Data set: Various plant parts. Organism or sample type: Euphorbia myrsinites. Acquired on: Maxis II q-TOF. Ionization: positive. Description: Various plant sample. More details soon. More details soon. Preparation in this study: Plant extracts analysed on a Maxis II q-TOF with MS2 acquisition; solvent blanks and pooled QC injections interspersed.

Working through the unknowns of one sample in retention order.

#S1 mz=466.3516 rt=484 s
10-100%	85.0648 [C5H9O+], 111.0805 [C7H11O+], 449.3266 [C27H45O5+ (NH3 lost)], 450.3301, 466.3536 [C27H48NO5+ precursor]
0-10%	107.0861, 109.1001, 121.1017, 133.1039, 149.1336, 161.1302, 415.3145, 431.2734, 431.3193
ID: Ion formula probably C27H48NO5+. This scan alone may not settle the call. (p = 0.71)

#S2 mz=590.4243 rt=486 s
10-100%	89.0592, 121.0636 [C8H9O+], 133.0852, 165.0902 [C10H13O2+], 177.1107, 209.1167 [C12H17O3+], 221.1397, 247.2069, 291.2299 [C19H31O2+], 313.1790 [C20H25O3+], 335.2561, 447.2601, 573.3987 [C31H57O9+ (NH3 lost)], 574.4032, 590.4254 [C31H60NO9+ precursor]
0-10%	85.0996, 175.0986, 191.1036, 253.1393, 255.1560, 273.2232, 292.2347
ID: Tentatively CCCCCCCCCc1ccc(OCCOCCOCCOCCOCCOCCOCCOCCO)cc1 or a related isomer (C31H56O9, [M+NH4]+). (p = 0.52).
Chance of each structure for C31H56O9 [M+NH4]+: CCCCCCCCCc1ccc(OCCOCCOCCOCCOCCOCCOCCOCCO)cc1: 0.20; CCCCCCC(C)(C)c1ccc(OCCOCCOCCOCCOCCOCCOCCOCCO)cc1: 0.20; none of these: 0.60

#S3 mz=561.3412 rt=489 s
10-100%	93.0707, 109.1009 [C8H13+], 133.1006, 147.1150, 159.1170 [C12H15+], 173.0954 [C12H13O+], 175.1107 [C12H15O+], 191.1001, 209.1159 [C12H17O3+], 215.1461, 449.3058, 467.3138 [C30H43O4+ (C2H6O4 lost)], 483.3110 [C30H43O5+ (C2H6O3 lost)], 509.3280, 543.3311 [C32H47O7+ (H2O lost)], 561.3361 [C32H49O8+ precursor]
0-10%	95.0845 [C7H11+], 119.0837, 165.0916, 171.1182, 263.1448, 311.1700 [C13H27O8+]
ID: Ion C32H49O8+, likely [M+H]+ of C32H48O8; structure open. (p = 0.74).
Chance of each structure for C32H48O8 [M+H]+: Cucurbitacin c, CC(=O)OC(C)(C)C=CC(=O)C(C)(O)C1C(O)CC2(C)C3CC=C4C(CCC(O)C4(C)C)C3(CO)C(=O)CC12C: 0.21; Cucurbitacin q1, CC(=O)OC(C)(C)C=CC(=O)C(C)(O)C1C(O)CC2(C)C3CC=C4C(CC(O)C(O)C4(C)C)C3(C)C(=O)CC12C: 0.08; none of these: 0.71
